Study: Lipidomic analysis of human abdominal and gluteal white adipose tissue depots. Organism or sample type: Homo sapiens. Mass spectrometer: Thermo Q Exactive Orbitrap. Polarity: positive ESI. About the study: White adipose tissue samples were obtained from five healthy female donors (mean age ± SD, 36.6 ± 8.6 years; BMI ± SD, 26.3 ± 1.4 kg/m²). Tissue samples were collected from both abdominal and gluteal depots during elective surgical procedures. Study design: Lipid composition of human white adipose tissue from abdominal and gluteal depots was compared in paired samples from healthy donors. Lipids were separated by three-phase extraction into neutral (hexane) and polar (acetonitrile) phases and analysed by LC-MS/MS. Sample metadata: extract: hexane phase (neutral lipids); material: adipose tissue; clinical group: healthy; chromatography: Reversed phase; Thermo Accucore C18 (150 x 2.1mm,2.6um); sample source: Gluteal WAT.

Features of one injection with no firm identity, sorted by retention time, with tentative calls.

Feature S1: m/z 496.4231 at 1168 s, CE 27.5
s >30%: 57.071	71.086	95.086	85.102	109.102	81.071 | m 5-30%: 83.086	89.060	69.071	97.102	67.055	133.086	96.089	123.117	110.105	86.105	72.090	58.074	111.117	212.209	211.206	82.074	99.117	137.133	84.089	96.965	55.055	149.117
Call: Small ions: 137.133 C10H17+, 133.086 C6H13O3+, 111.117 C8H15+, 109.102 C8H13+, 99.117 C7H15+, 97.102 C7H13+, 95.086 C7H11+, 89.060 C4H9O2+, 85.102 C6H13+, 83.086 C6H11+, 81.071 C6H9+, 71.086 C5H11+, 69.071 C5H9+, 67.055 C5H7+, 57.071 C4H9+, 55.055 C4H7+. Often a marker: 133.086 (polyethylene glycol unit), 89.060 (polyethylene glycol unit); isomers are possible.

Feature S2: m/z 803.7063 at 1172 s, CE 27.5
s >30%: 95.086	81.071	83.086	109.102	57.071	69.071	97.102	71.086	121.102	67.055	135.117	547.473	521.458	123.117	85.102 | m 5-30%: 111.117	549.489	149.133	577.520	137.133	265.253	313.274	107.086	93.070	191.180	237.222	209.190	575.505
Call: Small ions: 137.133 C10H17+, 111.117 C8H15+, 109.102 C8H13+, 107.086 C8H11+, 97.102 C7H13+, 95.086 C7H11+, 93.070 C7H9+, 85.102 C6H13+, 83.086 C6H11+, 81.071 C6H9+, 71.086 C5H11+, 69.071 C5H9+, 67.055 C5H7+.

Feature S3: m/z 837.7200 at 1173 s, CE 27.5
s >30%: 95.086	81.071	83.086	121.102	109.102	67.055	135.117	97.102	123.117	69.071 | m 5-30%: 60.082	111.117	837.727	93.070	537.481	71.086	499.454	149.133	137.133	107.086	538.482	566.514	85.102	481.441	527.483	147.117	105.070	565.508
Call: Small ions: 147.117 C11H15+, 137.133 C10H17+, 111.117 C8H15+, 109.102 C8H13+, 107.086 C8H11+, 105.070 C8H9+, 97.102 C7H13+, 95.086 C7H11+, 93.070 C7H9+, 85.102 C6H13+, 83.086 C6H11+, 81.071 C6H9+, 71.086 C5H11+, 69.071 C5H9+, 67.055 C5H7+, 60.082 C3H10N+.

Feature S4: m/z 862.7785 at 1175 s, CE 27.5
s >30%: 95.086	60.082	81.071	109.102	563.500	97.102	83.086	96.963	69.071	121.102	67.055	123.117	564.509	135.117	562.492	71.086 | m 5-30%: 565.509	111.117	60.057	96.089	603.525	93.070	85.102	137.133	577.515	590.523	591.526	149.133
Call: Tentative composition C54H102NO6+. The selected precursor is its M+2 isotope peak. Estimated probability 0.76.

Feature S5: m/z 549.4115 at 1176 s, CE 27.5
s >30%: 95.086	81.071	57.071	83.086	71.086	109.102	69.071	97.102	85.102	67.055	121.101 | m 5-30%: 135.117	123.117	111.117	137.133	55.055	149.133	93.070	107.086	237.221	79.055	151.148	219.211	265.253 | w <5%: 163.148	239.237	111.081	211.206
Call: Tentative composition C28H57N2O8+. Another ion of the same compound would help confirm this. Estimated probability 0.61. The spectrum may be mixed.
Assigned peaks: 55.055 C4H7+; 57.071 C4H9+; 67.055 C5H7+; 69.071 C5H9+; 71.086 C5H11+; 79.055 C6H7+; 81.071 C6H9+; 83.086 C6H11+; 85.102 C6H13+; 93.070 C7H9+; 95.086 C7H11+; 97.102 C7H13+; 107.086 C8H11+; 109.102 C8H13+; 111.081 C7H11O+; 111.117 C8H15+; 137.133 C10H17+; 151.148 C11H19+; 163.148 C12H19+; 219.211 C16H27+

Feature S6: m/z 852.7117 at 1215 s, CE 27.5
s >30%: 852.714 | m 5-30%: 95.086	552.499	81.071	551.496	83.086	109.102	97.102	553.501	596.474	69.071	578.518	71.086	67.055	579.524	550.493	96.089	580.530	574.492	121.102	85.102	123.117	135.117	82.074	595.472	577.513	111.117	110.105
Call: Tentative composition C53H96NaO6+.

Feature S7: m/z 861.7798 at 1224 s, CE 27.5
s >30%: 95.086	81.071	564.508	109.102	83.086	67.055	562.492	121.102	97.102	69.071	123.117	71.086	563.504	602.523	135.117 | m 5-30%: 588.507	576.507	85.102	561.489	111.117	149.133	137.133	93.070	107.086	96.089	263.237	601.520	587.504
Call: Small ions: 137.133 C10H17+, 111.117 C8H15+, 109.102 C8H13+, 107.086 C8H11+, 97.102 C7H13+, 95.086 C7H11+, 93.070 C7H9+, 85.102 C6H13+, 83.086 C6H11+, 81.071 C6H9+, 71.086 C5H11+, 69.071 C5H9+, 67.055 C5H7+.

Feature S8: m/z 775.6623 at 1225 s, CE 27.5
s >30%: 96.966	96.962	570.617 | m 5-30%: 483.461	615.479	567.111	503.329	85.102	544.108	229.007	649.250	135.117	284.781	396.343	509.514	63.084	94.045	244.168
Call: Small ions: 85.102 C6H13+.

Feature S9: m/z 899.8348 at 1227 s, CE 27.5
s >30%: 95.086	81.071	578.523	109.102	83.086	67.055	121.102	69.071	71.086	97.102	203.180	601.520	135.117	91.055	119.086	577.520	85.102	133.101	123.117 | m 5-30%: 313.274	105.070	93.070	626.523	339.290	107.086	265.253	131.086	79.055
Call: Small ions: 133.101 C10H13+, 131.086 C10H11+, 119.086 C9H11+, 109.102 C8H13+, 107.086 C8H11+, 105.070 C8H9+, 97.102 C7H13+, 95.086 C7H11+, 93.070 C7H9+, 91.055 C7H7+, 85.102 C6H13+, 83.086 C6H11+, 81.071 C6H9+, 79.055 C6H7+, 71.086 C5H11+, 69.071 C5H9+, 67.055 C5H7+. Often a marker: 91.055 (benzyl or tropylium); isomers are possible. The spectrum may be mixed.

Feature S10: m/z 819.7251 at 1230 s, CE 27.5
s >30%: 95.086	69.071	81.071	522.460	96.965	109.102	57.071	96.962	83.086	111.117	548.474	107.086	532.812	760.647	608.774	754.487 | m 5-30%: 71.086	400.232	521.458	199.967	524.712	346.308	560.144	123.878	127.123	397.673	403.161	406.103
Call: Small ions: 111.117 C8H15+, 109.102 C8H13+, 107.086 C8H11+, 95.086 C7H11+, 83.086 C6H11+, 81.071 C6H9+, 71.086 C5H11+, 69.071 C5H9+, 57.071 C4H9+.

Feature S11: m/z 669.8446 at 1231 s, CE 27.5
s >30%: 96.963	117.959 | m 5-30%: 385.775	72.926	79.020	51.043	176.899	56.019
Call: Reads as inorganic or metal-containing ion. Estimated probability 0.65.

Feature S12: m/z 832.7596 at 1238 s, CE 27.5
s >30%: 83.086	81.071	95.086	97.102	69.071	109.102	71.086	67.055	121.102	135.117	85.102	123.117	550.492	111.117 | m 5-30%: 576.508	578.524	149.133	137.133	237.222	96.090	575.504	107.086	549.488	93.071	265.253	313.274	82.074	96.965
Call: Small ions: 137.133 C10H17+, 111.117 C8H15+, 109.102 C8H13+, 107.086 C8H11+, 97.102 C7H13+, 95.086 C7H11+, 93.071 C7H9+, 85.102 C6H13+, 83.086 C6H11+, 81.071 C6H9+, 71.086 C5H11+, 69.071 C5H9+, 67.055 C5H7+.

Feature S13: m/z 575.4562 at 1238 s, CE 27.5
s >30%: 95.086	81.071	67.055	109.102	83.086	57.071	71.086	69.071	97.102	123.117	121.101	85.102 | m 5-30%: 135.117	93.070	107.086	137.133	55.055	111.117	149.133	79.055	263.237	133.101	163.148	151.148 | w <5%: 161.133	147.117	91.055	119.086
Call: Small ions: 137.133 C10H17+, 133.101 C10H13+, 111.117 C8H15+, 109.102 C8H13+, 107.086 C8H11+, 97.102 C7H13+, 95.086 C7H11+, 93.070 C7H9+, 85.102 C6H13+, 83.086 C6H11+, 81.071 C6H9+, 79.055 C6H7+, 71.086 C5H11+, 69.071 C5H9+, 67.055 C5H7+, 57.071 C4H9+, 55.055 C4H7+. The spectrum may be mixed.

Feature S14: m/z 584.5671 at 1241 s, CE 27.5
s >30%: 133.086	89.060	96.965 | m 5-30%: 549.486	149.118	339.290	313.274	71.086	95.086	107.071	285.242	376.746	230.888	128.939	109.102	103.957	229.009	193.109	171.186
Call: Small ions: 171.186 C10H23N2+, 109.102 C8H13+, 107.071 C4H11O3+, 95.086 C7H11+, 89.060 C4H9O2+, 71.086 C5H11+. Often a marker: 89.060 (polyethylene glycol unit); isomers are possible.

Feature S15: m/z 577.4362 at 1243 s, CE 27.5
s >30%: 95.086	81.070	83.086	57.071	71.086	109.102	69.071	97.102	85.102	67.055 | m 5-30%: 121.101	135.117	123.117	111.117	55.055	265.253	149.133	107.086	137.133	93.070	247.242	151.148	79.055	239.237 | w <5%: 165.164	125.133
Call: Small ions: 137.133 C10H17+, 111.117 C8H15+, 109.102 C8H13+, 107.086 C8H11+, 97.102 C7H13+, 95.086 C7H11+, 93.070 C7H9+, 85.102 C6H13+, 83.086 C6H11+, 81.070 C6H9+, 79.055 C6H7+, 71.086 C5H11+, 69.071 C5H9+, 67.055 C5H7+, 57.071 C4H9+, 55.055 C4H7+. Candidate ion formulas, none certain: C37H57N2O3+ 0.14. The spectrum may be mixed.
